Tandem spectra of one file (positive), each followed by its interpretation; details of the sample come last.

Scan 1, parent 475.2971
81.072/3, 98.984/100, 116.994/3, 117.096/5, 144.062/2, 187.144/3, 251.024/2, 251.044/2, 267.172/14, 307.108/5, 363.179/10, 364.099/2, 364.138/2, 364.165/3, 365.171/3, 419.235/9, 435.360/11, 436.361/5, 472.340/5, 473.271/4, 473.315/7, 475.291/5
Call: Tentative composition C28H44O4P+. This scan alone may not settle the call. (p = 0.82). RT = 9.0 min.
Peaks:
  98.984: H4O4P+
  267.172: C12H28O4P+
  307.108: C16H20O4P+ (C12H24 lost)
  419.235: C24H36O4P+ (C4H8 lost)
  475.291: C28H44O4P+ precursor

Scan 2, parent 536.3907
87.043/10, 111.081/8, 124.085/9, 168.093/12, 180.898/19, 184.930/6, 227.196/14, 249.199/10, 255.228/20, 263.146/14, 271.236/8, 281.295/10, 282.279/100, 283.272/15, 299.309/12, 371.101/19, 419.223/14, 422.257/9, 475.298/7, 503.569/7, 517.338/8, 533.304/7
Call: Small ions: 111.081 C7H11O+. RT = 9.1 min

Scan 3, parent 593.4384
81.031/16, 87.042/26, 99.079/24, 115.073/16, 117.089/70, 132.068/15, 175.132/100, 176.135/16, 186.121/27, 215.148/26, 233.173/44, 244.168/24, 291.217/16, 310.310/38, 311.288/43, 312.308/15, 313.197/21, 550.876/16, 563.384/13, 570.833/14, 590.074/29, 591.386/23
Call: No confident match or formula. RT = 9.1 min

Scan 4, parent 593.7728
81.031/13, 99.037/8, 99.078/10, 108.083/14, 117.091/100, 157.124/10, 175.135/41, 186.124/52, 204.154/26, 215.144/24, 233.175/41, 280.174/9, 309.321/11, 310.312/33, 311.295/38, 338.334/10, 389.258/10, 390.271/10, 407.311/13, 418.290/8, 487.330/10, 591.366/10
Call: Small ions: 117.091 C6H13O2+. RT = 9.2 min

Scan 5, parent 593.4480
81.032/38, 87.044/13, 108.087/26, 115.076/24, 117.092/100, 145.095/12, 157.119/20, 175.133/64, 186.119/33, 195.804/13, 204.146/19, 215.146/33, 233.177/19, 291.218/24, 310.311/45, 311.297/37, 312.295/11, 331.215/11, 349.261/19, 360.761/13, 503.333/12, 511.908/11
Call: Small ions: 117.092 C6H13O2+, 87.044 C4H7O2+. RT = 9.2 min

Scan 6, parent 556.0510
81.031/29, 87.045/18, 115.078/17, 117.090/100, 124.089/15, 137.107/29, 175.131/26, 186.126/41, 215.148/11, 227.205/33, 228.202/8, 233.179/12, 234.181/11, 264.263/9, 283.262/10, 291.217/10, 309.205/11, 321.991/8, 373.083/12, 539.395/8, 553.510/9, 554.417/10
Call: Small ions: 137.107 C8H13N2+. RT = 8.9 min

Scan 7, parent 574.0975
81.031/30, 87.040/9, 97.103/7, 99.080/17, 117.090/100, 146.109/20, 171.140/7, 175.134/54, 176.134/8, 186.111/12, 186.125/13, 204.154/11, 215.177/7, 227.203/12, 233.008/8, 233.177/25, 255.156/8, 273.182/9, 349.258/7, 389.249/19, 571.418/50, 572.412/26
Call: Unknown. RT = 9.0 min

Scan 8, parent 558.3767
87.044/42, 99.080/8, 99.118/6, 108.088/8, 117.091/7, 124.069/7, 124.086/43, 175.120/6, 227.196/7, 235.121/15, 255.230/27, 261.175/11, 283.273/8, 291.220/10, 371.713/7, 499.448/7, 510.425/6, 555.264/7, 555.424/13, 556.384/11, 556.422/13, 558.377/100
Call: Small ions: 124.086 C6H10N3+, 117.091 C6H13O2+, 99.118 C7H15+, 87.044 C4H7O2+. RT = 9.1 min

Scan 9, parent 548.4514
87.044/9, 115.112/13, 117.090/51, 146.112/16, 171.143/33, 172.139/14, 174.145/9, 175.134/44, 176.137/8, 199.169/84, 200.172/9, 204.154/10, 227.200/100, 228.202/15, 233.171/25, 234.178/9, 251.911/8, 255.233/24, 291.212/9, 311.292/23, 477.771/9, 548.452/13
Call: Tentative composition C30H62NO7+. This scan alone may not settle the call. (p = 0.81). RT = 8.8 min.
Peaks:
  87.044: C4H7O2+
  115.112: C7H15O+
  117.090: C6H13O2+
  199.169: C12H23O2+
  227.200: C14H27O2+
  255.233: C16H31O2+
  548.452: C30H62NO7+ precursor

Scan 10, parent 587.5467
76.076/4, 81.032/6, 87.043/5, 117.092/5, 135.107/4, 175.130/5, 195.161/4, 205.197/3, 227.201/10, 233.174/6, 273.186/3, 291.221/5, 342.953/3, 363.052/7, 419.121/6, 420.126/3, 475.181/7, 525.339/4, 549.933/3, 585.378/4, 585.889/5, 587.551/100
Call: Tentative composition C36H72N2NaO2+. This ion alone may not settle the call. RT = 9.1 min

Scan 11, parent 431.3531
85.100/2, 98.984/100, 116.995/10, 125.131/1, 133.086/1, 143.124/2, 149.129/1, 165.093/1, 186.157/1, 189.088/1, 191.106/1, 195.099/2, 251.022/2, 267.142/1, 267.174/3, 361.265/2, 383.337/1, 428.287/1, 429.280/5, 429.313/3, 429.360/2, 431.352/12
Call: Tentative composition C28H47O3+. This scan alone may not settle the call. Some main peaks are unassigned, so the spectrum may be mixed. RT = 9.2 min

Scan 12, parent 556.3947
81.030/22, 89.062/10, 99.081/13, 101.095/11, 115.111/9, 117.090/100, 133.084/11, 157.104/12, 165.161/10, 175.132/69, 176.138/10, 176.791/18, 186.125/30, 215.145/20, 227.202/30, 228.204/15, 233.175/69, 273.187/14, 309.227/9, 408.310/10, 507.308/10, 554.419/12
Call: Small ions: 99.081 C6H11O+. RT = 8.8 min

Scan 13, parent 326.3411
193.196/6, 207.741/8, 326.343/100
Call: Tentative composition C21H44NO+. This scan alone may not settle the call. RT = 8.8 min

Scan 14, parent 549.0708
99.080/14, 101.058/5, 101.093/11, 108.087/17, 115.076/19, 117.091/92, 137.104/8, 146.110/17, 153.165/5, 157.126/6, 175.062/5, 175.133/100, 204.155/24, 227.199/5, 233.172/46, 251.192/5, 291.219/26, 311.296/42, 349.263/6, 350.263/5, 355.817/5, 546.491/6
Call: Small ions: 117.091 C6H13O2+, 115.076 C6H11O2+. RT = 8.9 min

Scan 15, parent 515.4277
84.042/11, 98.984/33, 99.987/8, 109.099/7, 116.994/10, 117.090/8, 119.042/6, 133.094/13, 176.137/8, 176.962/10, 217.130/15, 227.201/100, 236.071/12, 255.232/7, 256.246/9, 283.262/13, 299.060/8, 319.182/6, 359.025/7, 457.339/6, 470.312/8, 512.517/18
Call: Likely formula C30H58O6 ([M+H]+, ion C30H59O6+). This scan alone may not settle the call. (p = 0.90). RT = 9.3 min.
Peaks:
  117.090: C6H13O2+
  227.201: C14H27O2+
  255.232: C16H31O2+
  283.262: C18H35O2+
Candidates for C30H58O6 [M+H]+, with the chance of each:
  2-[2-(2-dodecanoyloxyethoxy)ethoxy]ethyl dodecanoate, CCCCCCCCCCCC(=O)OCCOCCOCCOC(=O)CCCCCCCCCCC, p=36%
  something else, p=64%

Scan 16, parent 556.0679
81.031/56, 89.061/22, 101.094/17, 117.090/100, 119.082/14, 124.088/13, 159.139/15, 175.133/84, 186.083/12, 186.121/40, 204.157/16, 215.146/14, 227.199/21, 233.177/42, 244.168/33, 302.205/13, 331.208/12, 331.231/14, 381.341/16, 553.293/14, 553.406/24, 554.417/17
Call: Small ions: 159.139 C9H19O2+. RT = 8.8 min

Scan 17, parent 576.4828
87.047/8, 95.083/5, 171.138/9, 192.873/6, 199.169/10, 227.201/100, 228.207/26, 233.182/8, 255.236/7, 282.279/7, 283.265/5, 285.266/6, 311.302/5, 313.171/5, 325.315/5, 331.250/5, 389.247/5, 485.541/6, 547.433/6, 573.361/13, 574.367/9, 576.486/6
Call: Tentative composition C32H66NO7+. (p = 0.57). RT = 9.2 min.
Peaks:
  171.138: C10H19O2+
  199.169: C12H23O2+
  227.201: C14H27O2+
  282.279: C18H36NO+
  576.486: C32H66NO7+ precursor

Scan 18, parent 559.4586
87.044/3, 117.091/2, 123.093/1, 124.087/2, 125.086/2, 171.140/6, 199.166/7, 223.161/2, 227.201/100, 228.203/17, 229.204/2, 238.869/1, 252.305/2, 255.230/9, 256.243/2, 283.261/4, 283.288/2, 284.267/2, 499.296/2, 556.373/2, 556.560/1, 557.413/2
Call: Ion formula C32H63O7+; adduct and structure open. This scan alone may not settle the call. (p = 0.91). RT = 9.2 min.
Peaks:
  227.201: C14H27O2+
  255.230: C16H31O2+
Candidates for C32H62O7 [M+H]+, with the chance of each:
  CCCCCCCCCCCC(=O)OCCOCCOCCOCCOC(=O)CCCCCCCCCCC, p=25%
  something else, p=75%

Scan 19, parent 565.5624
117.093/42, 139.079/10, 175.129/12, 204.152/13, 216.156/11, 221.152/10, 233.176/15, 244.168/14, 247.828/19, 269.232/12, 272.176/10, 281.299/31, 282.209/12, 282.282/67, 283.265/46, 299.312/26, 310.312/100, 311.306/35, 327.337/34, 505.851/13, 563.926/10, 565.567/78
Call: Tentative composition C36H73N2O2+. This scan alone may not settle the call. RT = 8.9 min

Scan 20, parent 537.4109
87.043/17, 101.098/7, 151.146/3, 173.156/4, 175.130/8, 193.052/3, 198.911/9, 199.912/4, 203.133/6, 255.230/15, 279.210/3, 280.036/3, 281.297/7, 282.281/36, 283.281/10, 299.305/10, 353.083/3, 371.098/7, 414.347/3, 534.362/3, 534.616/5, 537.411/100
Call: Tentative composition C30H58NaO6+. This ion alone may not settle the call. RT = 9.3 min

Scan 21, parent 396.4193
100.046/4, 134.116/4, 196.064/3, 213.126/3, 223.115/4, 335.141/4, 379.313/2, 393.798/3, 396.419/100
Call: Tentative composition C26H54NO+. This scan alone may not settle the call. RT = 9.4 min

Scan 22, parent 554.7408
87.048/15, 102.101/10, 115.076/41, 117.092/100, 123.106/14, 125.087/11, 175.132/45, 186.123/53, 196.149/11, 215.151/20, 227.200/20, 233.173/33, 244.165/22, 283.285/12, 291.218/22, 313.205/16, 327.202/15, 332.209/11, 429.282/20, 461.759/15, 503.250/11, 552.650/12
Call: Small ions: 117.092 C6H13O2+, 115.076 C6H11O2+, 102.101 C4H12N3+. RT = 8.8 min

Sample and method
Organism or sample type: Homo sapiens
Instrument: maXis
Study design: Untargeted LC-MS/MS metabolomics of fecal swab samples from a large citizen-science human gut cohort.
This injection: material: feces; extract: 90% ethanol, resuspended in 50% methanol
Title: AmericanGut3K dataset
Keywords: Fecal
